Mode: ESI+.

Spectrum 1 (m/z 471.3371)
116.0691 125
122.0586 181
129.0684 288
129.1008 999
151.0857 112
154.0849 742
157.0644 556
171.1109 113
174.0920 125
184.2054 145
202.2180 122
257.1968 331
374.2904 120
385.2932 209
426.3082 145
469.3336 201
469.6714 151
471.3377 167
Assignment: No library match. No confident formula. Fragments with one fitting formula: 116.0691 C5H10NO2+. Observed at 447 s.

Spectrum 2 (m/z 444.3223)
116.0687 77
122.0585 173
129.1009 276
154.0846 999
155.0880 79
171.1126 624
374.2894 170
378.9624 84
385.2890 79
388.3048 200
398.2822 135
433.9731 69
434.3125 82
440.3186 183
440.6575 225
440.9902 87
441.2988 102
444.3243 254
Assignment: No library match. No confident formula. Neutral losses: C2H6O to 398.2822. Fragments with one fitting formula: 116.0687 C5H10NO2+. Observed at 413 s.

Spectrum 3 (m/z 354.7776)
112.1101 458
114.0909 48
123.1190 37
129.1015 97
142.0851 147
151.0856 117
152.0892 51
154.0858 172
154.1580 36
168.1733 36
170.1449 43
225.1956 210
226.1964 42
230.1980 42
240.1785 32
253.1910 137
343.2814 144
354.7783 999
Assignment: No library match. No confident formula. Fragments with one fitting formula: 154.1580 C10H20N+, 112.1101 C7H14N+. Observed at 500 s.

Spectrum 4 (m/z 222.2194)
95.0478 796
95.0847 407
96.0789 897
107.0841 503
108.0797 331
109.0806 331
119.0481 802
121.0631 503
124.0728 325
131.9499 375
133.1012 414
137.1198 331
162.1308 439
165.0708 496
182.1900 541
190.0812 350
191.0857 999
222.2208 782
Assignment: Ion formula probably C15H28N+. A better scan would help confirm this. Much of the strong signal is not assigned to this ion. Observed at 512 s.

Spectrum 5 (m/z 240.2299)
98.0963 51 C6H12N+
103.0523 170
104.9666 52
105.0678 999 C8H9+
106.0720 233
109.0999 59 C8H13+
114.9571 58
121.9770 55
122.0689 52
122.0965 85 C8H12N+
133.0965 54
141.9412 68
154.0727 98
166.9817 82
182.1538 85 C11H20NO+
185.1717 52
198.2205 110 C13H28N+
240.2311 85 C15H30NO+ precursor
Assignment: Composition C15H30NO+; not identified further. A better scan would help confirm this. Observed at 581 s.

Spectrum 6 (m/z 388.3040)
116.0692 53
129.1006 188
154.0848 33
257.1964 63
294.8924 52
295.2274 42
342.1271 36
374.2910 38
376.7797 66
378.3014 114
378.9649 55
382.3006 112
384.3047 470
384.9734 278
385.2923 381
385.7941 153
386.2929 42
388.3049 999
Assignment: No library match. No confident formula. Fragments with one fitting formula: 116.0692 C5H10NO2+. Observed at 416 s.

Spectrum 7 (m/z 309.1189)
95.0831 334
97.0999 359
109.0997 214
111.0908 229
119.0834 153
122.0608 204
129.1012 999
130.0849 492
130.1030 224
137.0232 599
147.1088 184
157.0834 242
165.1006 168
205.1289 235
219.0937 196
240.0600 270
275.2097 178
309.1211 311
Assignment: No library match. No confident formula. Fragments with one fitting formula: 97.0999 C7H13+. Observed at 467 s.

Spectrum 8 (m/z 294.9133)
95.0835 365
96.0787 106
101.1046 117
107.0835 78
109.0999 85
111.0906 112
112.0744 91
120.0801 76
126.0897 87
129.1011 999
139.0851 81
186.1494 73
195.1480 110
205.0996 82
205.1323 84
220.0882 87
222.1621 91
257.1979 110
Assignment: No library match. No confident formula. Observed at 410 s.

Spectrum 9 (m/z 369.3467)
95.0846 340 C7H11+
96.0867 62
97.0990 139 C7H13+
109.1004 256 C8H13+
110.1031 59
112.0053 146
114.0900 77 C6H12NO+
126.1254 116 C8H16N+
142.1544 55
238.2528 579 C16H32N+
239.2556 123
256.2631 999 C16H34NO+
257.2704 117
266.2469 81 C17H32NO+
306.2407 98
322.2066 56
334.3098 51 C22H40NO+
369.3466 113 C22H45N2O2+ precursor
Assignment: Ion formula probably C22H45N2O2+. Observed at 604 s.

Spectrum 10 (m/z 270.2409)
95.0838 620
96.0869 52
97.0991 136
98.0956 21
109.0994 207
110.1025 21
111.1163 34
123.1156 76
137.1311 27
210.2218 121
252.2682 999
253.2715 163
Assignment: Likely formula C16H31NO2 ([M+H]+, ion C16H32NO2+). Much of the strong signal is not assigned to this ion. Observed at 582 s.

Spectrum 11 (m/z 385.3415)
95.0846 54 C7H11+
105.0683 34
109.0991 37
112.0752 32
123.1165 73 C9H15+
129.1007 999
130.0851 681 C6H12NO2+
131.0867 50
147.1117 759 C6H15N2O2+
212.2367 46 C14H30N+
238.8456 28
318.2321 56
322.3107 37
349.3173 47 C22H41N2O+
367.3249 47 C22H43N2O2+
368.2754 28
368.3156 61 C22H42NO3+
385.3420 643 C22H45N2O3+ precursor
Assignment: [M+H]+ of C22H44N2O3; a weak lead is Lys-C16:0, CCCCCCCCCCCCCCCC(=O)NC(CCCCN)C(=O)O or something close to it. Observed at 608 s.
Chance of each structure for C22H44N2O3 [M+H]+: Lys-C16:0, CCCCCCCCCCCCCCCC(=O)NC(CCCCN)C(=O)O 0.19; something else 0.81

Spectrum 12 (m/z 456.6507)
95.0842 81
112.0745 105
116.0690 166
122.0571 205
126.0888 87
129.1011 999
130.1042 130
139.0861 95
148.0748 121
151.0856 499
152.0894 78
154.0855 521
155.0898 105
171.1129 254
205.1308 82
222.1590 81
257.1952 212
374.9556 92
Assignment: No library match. No confident formula. Fragments with one fitting formula: 116.0690 C5H10NO2+. Observed at 447 s.

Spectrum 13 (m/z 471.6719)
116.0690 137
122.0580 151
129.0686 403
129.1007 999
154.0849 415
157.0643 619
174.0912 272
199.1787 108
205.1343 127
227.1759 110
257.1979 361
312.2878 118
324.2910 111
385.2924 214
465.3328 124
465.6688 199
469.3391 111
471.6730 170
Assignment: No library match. No confident formula. Fragments with one fitting formula: 116.0690 C5H10NO2+. Observed at 444 s.

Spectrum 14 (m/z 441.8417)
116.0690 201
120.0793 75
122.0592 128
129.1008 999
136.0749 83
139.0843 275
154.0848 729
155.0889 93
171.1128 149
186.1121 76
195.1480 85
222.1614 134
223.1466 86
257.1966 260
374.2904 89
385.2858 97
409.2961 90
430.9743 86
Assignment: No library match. No confident formula. Fragments with one fitting formula: 116.0690 C5H10NO2+. Observed at 405 s.

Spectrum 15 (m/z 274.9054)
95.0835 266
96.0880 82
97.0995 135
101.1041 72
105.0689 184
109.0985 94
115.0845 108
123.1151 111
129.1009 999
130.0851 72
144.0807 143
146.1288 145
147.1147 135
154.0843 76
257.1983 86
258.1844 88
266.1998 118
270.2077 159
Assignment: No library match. No confident formula. Observed at 404 s.

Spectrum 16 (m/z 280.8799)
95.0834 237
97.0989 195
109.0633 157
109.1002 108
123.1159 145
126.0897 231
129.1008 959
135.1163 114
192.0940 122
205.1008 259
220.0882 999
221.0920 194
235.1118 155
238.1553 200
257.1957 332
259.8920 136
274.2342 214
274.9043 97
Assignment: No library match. No confident formula. Observed at 407 s.

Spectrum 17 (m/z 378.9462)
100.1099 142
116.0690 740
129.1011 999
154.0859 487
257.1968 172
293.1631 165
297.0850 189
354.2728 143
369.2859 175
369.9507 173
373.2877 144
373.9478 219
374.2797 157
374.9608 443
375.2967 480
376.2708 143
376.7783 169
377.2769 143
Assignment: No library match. No confident formula. Fragments with one fitting formula: 116.0690 C5H10NO2+, 100.1099 C6H14N+. Observed at 396 s.

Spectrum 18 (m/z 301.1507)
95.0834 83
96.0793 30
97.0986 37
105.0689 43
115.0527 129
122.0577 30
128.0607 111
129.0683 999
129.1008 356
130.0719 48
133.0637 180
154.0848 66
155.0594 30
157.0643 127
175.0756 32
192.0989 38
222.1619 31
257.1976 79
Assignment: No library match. Formula candidates: C17H21N2O3+ 0.12. Observed at 419 s.

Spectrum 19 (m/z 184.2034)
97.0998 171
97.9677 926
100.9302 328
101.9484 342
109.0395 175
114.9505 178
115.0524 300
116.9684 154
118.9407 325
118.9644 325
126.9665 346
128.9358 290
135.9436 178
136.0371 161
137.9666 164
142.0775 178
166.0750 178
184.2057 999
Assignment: Ion formula probably C12H26N+. Another ion of the same compound would help confirm this. Much of the strong signal is not assigned to this ion. Observed at 449 s.

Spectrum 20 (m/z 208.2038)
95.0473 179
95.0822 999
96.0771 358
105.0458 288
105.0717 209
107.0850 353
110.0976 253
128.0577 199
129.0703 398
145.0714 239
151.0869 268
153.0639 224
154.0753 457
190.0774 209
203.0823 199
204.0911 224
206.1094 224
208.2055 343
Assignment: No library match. No confident formula. Fragments with one fitting formula: 107.0850 C8H11+. Observed at 496 s.

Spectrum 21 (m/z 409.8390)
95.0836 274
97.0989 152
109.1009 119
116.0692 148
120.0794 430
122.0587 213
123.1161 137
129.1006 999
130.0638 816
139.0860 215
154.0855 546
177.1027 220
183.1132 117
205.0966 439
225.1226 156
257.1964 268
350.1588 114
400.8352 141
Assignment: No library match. No confident formula. Fragments with one fitting formula: 123.1161 C9H15+, 116.0692 C5H10NO2+, 109.1009 C8H13+, 97.0989 C7H13+. Observed at 433 s.

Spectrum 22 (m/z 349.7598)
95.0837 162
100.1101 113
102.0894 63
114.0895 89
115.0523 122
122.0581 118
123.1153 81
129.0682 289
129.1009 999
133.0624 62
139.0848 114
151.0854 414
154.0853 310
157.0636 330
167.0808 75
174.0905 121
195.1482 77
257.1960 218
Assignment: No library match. No confident formula. Fragments with one fitting formula: 100.1101 C6H14N+. Observed at 444 s.

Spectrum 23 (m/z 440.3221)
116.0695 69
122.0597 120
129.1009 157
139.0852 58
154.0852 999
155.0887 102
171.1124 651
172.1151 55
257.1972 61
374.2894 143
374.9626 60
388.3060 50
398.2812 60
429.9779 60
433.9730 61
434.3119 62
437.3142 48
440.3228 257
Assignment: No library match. No confident formula. Fragments with one fitting formula: 116.0695 C5H10NO2+. Observed at 412 s.

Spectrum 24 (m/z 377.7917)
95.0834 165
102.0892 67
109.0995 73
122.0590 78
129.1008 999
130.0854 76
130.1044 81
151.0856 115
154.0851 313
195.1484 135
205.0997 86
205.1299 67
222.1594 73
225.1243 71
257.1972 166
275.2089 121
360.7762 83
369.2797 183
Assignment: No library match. No confident formula. Observed at 443 s.

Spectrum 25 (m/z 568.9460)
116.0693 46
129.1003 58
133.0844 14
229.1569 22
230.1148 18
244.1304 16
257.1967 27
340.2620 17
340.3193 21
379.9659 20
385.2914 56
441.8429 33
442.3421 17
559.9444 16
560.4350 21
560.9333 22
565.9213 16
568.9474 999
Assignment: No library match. No confident formula. Fragments with one fitting formula: 116.0693 C5H10NO2+. Observed at 401 s.

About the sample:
Source: Xenorhabdus
Instrument: impact
Preparation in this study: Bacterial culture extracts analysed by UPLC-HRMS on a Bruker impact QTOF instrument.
Dataset: Xenorhabdus Photorhabdus GoetheUni
Repository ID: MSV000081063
